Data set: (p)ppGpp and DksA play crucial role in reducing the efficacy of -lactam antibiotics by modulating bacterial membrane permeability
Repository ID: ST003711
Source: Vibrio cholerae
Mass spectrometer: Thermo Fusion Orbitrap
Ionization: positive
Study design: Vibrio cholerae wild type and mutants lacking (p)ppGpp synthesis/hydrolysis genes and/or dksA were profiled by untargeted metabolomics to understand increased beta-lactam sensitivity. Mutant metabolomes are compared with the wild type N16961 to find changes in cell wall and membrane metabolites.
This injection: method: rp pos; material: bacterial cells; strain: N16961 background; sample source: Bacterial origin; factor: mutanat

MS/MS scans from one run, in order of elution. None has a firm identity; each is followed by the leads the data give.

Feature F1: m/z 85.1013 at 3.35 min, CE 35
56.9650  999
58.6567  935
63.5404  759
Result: Ion formula probably C6H13+. A better scan would help confirm this. Much of the strong signal is not assigned to this ion. The spectrum may be mixed.

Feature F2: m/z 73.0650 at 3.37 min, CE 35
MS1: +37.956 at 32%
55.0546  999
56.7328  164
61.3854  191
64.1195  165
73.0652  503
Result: Mass differences fit H2O to 55.0546. Ion formula C4H9O+; adduct and structure open. A better scan would help confirm this. Confidence 0.97.
Ranked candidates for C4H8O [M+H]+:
  2-methylpropanal, CC(C)C=O 0.13
  Butanone, CCC(C)=O 0.07
  Butanal, CCCC=O 0.03
  none of these 0.77

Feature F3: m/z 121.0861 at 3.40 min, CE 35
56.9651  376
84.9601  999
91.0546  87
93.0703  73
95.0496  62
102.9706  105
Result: Ion formula probably C5H13O3+. Another ion of the same compound would help confirm this. Much of the strong signal is not assigned to this ion. The spectrum may be mixed.

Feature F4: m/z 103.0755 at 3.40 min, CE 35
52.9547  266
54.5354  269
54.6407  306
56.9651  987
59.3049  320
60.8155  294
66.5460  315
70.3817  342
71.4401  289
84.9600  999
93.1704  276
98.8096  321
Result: C5H11O2+; most likely C5H10O2 as [M+H]+. No structure assigned. Much of the strong signal is not assigned to this ion. The spectrum may be mixed.

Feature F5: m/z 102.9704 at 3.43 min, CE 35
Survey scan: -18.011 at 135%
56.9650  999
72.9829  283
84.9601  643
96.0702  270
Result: Likely inorganic or metal-containing ion. Confidence 0.65.

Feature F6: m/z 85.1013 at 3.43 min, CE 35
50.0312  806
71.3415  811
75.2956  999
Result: Ion formula probably C6H13+. A better scan would help confirm this. Much of the strong signal is not assigned to this ion. The spectrum may be mixed.

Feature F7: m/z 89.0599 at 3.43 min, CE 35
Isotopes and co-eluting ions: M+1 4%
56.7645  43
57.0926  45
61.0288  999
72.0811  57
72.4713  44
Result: Mass differences fit C2H4 to 61.0288. Tentatively Ethyl acetate, CCOC(C)=O or a related isomer (C4H8O2, [M+H]+). Confidence 0.51.
Ranked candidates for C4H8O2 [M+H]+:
  Ethyl acetate, CCOC(C)=O 0.48
  none of these 0.52

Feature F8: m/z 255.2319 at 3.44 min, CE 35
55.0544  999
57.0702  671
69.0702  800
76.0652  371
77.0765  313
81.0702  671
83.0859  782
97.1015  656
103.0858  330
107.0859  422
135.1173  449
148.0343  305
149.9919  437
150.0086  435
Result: C16H31O2+; most likely C16H30O2 as [M+H]+. No structure assigned. Confidence 0.81. The spectrum may be mixed.

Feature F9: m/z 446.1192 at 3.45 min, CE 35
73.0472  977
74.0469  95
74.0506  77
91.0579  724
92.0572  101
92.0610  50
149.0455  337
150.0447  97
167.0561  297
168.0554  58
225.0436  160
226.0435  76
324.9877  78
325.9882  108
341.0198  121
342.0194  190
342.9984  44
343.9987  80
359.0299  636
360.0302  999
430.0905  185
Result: Likely siloxane background ion. Confidence 0.95.

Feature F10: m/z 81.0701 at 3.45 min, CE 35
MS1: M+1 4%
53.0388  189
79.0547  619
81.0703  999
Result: Mass differences fit C2H4 to 53.0388. Ion formula C6H9+; adduct and structure open.

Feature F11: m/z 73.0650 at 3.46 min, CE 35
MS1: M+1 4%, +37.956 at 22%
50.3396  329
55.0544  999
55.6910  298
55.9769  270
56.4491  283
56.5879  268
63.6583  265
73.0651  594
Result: Mass differences fit H2O to 55.0544. C4H9O+; most likely C4H8O as [M+H]+. No structure assigned.

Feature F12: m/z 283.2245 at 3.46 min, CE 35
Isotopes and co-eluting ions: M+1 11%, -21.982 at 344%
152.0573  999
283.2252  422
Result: Ion formula C15H32NaO3+; adduct and structure open. Another ion of the same compound would help confirm this. Much of the strong signal is not assigned to this ion.

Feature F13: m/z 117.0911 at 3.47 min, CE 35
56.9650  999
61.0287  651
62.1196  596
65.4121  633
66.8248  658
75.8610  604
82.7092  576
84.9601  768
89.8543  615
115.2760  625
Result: Mass differences fit C4H8 to 61.0287. C6H13O2+; most likely C6H12O2 as [M+H]+. No structure assigned. Much of the strong signal is not assigned to this ion. The spectrum may be mixed.

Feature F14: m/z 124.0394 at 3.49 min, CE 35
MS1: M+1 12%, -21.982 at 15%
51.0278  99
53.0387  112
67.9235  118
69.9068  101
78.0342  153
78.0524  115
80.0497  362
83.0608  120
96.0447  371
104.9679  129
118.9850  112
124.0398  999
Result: Mass differences fit CO to 96.0447, CO2 to 80.0497, CH2O2 to 78.0342. Peaks explained: 96.0447 C5H6NO+, 80.0497 C5H6N+, 78.0342 C5H4N+, 53.0387 C4H5+. Tentatively nicotinic acid, O=C(O)c1cccnc1 (C6H5NO2, [M+H]+). Class: Pyridines and derivatives. Confidence 0.56.
Ranked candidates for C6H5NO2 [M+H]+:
  nicotinic acid, O=C(O)c1cccnc1 0.56
  Isonicotinic acid, O=C(O)c1ccncc1 0.19
  3,4-didehydro-1,2-dihydropyridine-6-carboxylic acid, O=C(O)C1=CC#CCN1 0.04
  none of these 0.21

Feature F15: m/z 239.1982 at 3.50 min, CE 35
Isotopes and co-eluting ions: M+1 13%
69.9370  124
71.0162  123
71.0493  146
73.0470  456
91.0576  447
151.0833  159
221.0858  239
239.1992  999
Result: Likely siloxane background ion. Confidence 0.95.

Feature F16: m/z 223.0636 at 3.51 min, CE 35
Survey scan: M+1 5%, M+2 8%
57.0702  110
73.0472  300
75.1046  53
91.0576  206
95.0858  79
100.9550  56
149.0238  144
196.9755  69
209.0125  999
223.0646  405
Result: Likely metal adduct ion. Confidence 0.55.
